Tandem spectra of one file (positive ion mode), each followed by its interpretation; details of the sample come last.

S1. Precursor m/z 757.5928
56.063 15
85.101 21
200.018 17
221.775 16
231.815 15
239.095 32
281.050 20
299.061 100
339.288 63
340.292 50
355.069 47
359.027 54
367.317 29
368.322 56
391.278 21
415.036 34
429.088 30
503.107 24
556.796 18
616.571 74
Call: Neutral losses: C2H8NO4P to 616.571. Formula: undetermined. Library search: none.

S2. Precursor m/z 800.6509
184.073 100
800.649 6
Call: Probably PC O-38:2, C46H90NO7P, as [M+H]+.
Peak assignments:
- m/z 184.073 C5H15NO4P+
- m/z 800.649 C46H91NO7P+ (precursor)

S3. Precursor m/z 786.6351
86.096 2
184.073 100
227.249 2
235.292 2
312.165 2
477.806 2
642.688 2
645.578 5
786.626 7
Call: Ion formula probably C45H89NO7P+.
Peak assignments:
- m/z 184.073 C5H15NO4P+
- m/z 645.578 C42H77O4+
- m/z 786.626 C45H89NO7P+ (precursor)

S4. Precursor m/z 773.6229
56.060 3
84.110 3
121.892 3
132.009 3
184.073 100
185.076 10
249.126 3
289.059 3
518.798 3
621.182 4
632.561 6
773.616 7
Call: Probably PC O-36:2, C44H86NO7P, as [M+H]+. What was isolated is the M+1 isotope of that ion.

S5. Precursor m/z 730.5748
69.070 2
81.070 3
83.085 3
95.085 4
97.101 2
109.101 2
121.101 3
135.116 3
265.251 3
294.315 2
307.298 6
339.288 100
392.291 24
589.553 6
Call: Tentatively the lipid PE O-36:2 (C41H80NO7P, [M+H]+).
Peak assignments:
- m/z 307.298 C21H39O+
- m/z 339.288 C21H39O3+
- m/z 392.291 C20H43NO4P+
- m/z 589.553 C39H73O3+

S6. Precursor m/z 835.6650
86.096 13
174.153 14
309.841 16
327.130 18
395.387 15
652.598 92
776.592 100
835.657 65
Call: Neutral losses: C3H9N to 776.592. Formula: undetermined. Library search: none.

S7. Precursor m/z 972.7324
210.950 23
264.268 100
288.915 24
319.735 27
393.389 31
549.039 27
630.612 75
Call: Ion C54H102NO13+, likely [M+H]+ of C54H101NO13; structure open.

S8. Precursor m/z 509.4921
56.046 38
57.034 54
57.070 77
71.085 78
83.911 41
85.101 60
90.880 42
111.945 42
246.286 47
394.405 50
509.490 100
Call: Ion formula probably C33H65O3+.
Peak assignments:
- m/z 57.034 C3H5O+
- m/z 57.070 C4H9+
- m/z 71.085 C5H11+
- m/z 85.101 C6H13+
- m/z 509.490 C33H65O3+ (precursor)

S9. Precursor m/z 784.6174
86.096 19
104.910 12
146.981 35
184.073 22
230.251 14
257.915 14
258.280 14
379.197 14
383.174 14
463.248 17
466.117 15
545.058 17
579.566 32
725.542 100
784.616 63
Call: Tentatively the lipid PC O-35:0 (C43H88NO7P, [M+Na]+).
Peak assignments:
- m/z 86.096 C5H12N+
- m/z 146.981 C2H5NaO4P+
- m/z 725.542 C40H79NaO7P+
- m/z 784.616 C43H88NNaO7P+ (precursor)

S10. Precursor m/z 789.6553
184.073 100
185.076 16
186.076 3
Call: [M+H]+ of PC O-37:1, C45H90NO7P. What was isolated is the M+1 isotope of that ion.

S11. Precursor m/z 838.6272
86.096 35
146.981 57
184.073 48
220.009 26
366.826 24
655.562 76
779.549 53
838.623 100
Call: Probably PC 38:1, C46H90NO8P, as [M+Na]+. Another ion of the same compound would help confirm this.
Peak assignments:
- m/z 86.096 C5H12N+
- m/z 146.981 C2H5NaO4P+
- m/z 838.623 C46H90NNaO8P+ (precursor)

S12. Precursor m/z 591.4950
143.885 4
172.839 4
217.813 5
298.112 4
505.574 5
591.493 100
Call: The ion is C35H68NaO5+. Another ion of the same compound would help confirm this.

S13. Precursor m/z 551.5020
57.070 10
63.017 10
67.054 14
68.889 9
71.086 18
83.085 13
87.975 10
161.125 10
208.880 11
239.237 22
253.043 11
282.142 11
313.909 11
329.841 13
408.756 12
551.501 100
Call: Ion formula probably C35H67O4+. Another ion of the same compound would help confirm this.

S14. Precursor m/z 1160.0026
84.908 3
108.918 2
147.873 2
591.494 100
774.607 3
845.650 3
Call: The ion is C70H136NaO10+. Another ion of the same compound would help confirm this. Much of the strong signal is not assigned to this ion.

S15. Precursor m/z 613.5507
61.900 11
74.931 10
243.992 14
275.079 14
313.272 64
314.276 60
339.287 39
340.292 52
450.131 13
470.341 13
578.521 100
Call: Ion C36H73N2O5+, likely [M+NH4]+ of C36H69NO5; structure open.

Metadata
Source: Homo sapiens
MS platform: Thermo Q Exactive Orbitrap
Material: prostate cancer cells
Strain: CWR22res
Genotype: empty vector control
Extract: butanol-methanol 1:1
Sample: condition: CWR22res_EV; chromatography: Reversed phase; Acquity CSH C18 (100 x 2.1mm, 1.7um)
Title: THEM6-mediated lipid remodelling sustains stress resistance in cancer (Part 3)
